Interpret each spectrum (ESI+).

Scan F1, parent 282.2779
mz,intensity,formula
95.0855,110,C7H11+ (loss of C11H25NO)
97.1011,171,C7H13+ (loss of C11H23NO)
100.0756,74,C5H10NO+ (loss of C13H26)
109.1011,98,C8H13+ (loss of C10H23NO)
111.0803,63,C7H11O+ (loss of C11H25N)
111.1168,123,C8H15+ (loss of C10H21NO)
114.0912,128,C6H12NO+ (loss of C12H24)
121.1010,92,C9H13+ (loss of C9H23NO)
123.1166,59,C9H15+ (loss of C9H21NO)
128.1068,100,C7H14NO+ (loss of C11H22)
135.1167,134,C10H15+ (loss of C8H21NO)
142.1224,68,C8H16NO+ (loss of C10H20)
149.1323,116,C11H17+ (loss of C7H19NO)
156.1381,56,C9H18NO+ (loss of C9H18)
163.1479,75,
247.2416,384,C18H31+ (loss of H2O + NH3)
265.2522,346,C18H33O+ (loss of NH3)
282.2788,999,C18H36NO+ precursor
Annotation: Tentatively the lipid FA 18:1 amide (C18H35NO, [M+H]+). (p = 0.53). Retention time: 41.4 min.

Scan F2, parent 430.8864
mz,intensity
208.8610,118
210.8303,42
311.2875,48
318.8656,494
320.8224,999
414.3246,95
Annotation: Likely inorganic or metal-containing ion. This scan alone may not settle the call. (p = 0.78). Retention time: 41.6 min.

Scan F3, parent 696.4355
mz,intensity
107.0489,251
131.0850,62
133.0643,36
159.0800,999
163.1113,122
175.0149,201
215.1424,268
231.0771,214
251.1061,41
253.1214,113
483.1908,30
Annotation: Low-mass fragments fit 163.1113 C11H15O+, 131.0850 C10H11+, 107.0489 C7H7O+. Formula candidates: C41H63NO6P+ 0.16. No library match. Retention time: 41.7 min.

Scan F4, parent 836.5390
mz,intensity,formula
509.3342,33,
618.3010,33,
651.5216,999,C42H69NO4+•
652.5032,33,
738.6174,83,
749.5403,125,
777.6990,40,
Annotation: Tentatively the lipid PS 40:6 (C46H78NO10P, [M+H]+). This scan alone may not settle the call. (p = 0.69). Retention time: 41.3 min.

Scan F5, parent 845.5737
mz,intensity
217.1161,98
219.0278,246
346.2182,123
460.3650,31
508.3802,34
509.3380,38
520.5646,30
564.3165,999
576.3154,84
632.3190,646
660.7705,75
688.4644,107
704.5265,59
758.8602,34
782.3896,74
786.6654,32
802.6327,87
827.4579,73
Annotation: Tentative composition C48H82N2O8P+. This scan alone may not settle the call. Retention time: 41.0 min.

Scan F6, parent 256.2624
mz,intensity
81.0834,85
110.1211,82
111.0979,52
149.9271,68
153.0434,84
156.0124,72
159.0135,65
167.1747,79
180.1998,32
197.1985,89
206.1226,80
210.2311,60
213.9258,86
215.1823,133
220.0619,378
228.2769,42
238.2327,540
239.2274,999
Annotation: Tentative composition C16H34NO+. Retention time: 41.3 min.

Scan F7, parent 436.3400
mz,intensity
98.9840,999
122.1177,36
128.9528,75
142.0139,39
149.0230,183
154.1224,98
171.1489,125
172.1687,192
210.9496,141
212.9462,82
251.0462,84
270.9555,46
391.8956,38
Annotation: Tentative composition C26H46NO4+. This ion alone may not settle the call. Retention time: 41.5 min.

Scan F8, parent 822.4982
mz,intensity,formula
152.0063,95,C3H3N3NaO3+
164.0063,380,C4H3N3NaO3+
219.1737,999,C15H23O+
241.1556,191,C15H22NaO+
245.1505,126,C14H22NaO2+
270.1822,101,C16H25NNaO+
282.1456,252,C16H21NNaO2+
325.1515,490,C17H22N2NaO3+
368.1570,847,C18H23N3NaO4+
370.1726,139,C18H25N3NaO4+
382.1730,71,C19H25N3NaO4+
386.1676,322,C18H25N3NaO5+
586.3240,469,
601.3474,150,C36H50NaO6+
604.3336,152,C33H47N3NaO6+
765.4304,70,
766.4372,59,C44H61N3NaO7+ (loss of C4H8)
822.5002,425,C48H69N3NaO7+ precursor
Annotation: Ion C48H69N3NaO7+, likely [M+Na]+ of C48H69N3O7; structure open. (p = 0.89). Retention time: 41.0 min.
Candidates for C48H69N3O7 [M+Na]+, with the chance of each: CC(C)(C)c1cc(Cn2c(=O)n(Cc3cc(C(C)(C)C)c(O)c(C(C)(C)C)c3)c(=O)n(Cc3cc(C(C)(C)C)c(O)c(C(C)(C)CO)c3)c2=O)cc(C(C)(C)C)c1O (in silico), p=0.07; CC(C)(C)c1cc(Cn2c(=O)n(Cc3cc(C(C)(C)C)c(O)c(C(C)(C)C)c3)c(=O)n(C(O)c3cc(C(C)(C)C)c(O)c(C(C)(C)C)c3)c2=O)cc(C(C)(C)C)c1O (in silico), p=0.04; CC(C)(C)c1cc(Cn2c(=O)n(Cc3cc(C(C)(C)C)c(O)c(C(C)(C)C)c3)c(=O)n(Cc3cc(C(C)(C)C)c(O)c(C(C)(C)C)c3O)c2=O)cc(C(C)(C)C)c1O (in silico), p=0.04; none of these, p=0.85

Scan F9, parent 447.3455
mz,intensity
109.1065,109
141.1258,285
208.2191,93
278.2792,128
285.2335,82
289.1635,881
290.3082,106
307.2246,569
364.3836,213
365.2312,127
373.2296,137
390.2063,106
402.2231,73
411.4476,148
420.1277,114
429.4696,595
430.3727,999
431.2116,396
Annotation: Tentative composition C28H47O4+. Much of the strong signal is not assigned to this ion. Retention time: 41.7 min.

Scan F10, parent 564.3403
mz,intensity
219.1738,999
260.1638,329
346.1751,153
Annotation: Formula candidates: C33H46N3O5+ 0.43. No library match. Retention time: 41.2 min.

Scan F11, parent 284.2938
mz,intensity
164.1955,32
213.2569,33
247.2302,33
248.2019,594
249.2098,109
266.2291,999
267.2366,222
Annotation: Tentative composition C18H38NO+. This scan alone may not settle the call. Much of the strong signal is not assigned to this ion. Retention time: 41.2 min.

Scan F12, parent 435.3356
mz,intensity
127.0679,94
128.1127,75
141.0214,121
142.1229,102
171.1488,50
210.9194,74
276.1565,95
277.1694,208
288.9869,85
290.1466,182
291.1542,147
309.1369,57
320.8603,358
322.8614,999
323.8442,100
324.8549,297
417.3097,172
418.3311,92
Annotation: Low-mass fragments fit 171.1488 C9H19N2O+, 142.1229 C8H16NO+. Formula: undetermined. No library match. Retention time: 41.6 min.

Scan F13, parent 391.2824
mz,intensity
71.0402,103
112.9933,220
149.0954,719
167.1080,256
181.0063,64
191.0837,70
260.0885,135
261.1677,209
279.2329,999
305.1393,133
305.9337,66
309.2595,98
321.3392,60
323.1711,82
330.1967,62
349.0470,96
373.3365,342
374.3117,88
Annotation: Tentative composition C24H39O4+. Retention time: 41.4 min.

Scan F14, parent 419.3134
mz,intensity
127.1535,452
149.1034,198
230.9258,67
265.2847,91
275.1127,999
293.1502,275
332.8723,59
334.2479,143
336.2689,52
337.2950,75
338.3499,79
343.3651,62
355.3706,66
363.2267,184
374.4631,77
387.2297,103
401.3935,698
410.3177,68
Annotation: Ion formula C26H43O4+; adduct and structure open. This scan alone may not settle the call. Much of the strong signal is not assigned to this ion. Retention time: 41.4 min.

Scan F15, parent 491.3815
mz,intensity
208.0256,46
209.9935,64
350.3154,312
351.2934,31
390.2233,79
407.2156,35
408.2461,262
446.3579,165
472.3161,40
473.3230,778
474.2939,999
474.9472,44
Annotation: Tentative composition C29H51N2O4+. This scan alone may not settle the call. Much of the strong signal is not assigned to this ion. Retention time: 41.6 min.

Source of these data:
Organism: Mus musculus
Instrument: LTQ Orbitrap Velos
Extract: MPLEx chloroform/methanol, lipid phase
Material: brain cortex
Treatment: wild-type West Nile virus
Method: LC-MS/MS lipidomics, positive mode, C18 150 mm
Time: 4 days
Strain: C57BL/6J
Data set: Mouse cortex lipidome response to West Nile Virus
Keywords: omics, lipidomics, WNV
